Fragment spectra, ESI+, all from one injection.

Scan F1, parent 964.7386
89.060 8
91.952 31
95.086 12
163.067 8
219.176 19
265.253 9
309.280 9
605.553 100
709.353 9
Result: Small ions: 95.086 C7H11+, 89.060 C4H9O2+. Formula: undetermined. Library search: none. Eluted at 964 s. Energy setting: 27.5.

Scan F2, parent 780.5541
91.954 7
146.983 17 C2H5NaO4P+
250.255 7 C17H32N+
252.269 9 C17H34N+
264.269 100 C18H34N+
282.280 11 C18H36NO+
597.484 6
Result: Likely the lipid PC 34:2 (C42H80NO8P, [M+Na]+). This ion alone may not settle the call. The spectrum may be mixed. Eluted at 962 s. Energy setting: 27.5.

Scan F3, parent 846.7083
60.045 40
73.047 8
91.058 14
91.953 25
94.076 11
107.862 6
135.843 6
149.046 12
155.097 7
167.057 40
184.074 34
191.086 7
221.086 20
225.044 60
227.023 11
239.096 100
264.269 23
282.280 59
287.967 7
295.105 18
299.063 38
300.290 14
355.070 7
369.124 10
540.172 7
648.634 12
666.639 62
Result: Reads as siloxane background ion. A better scan would help confirm this. Eluted at 962 s. Energy setting: 27.5.

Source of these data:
Sample origin: Mus musculus
Acquired on: Thermo Q Exactive Orbitrap
Sample: material: blood plasma; medium: linoleic acid-enriched diet; treatment: vehicle; chromatography: Reversed phase; Thermo Acclaim C30 (150 x 2.1mm,3um); sample source: Plasma; diet: LA
Title: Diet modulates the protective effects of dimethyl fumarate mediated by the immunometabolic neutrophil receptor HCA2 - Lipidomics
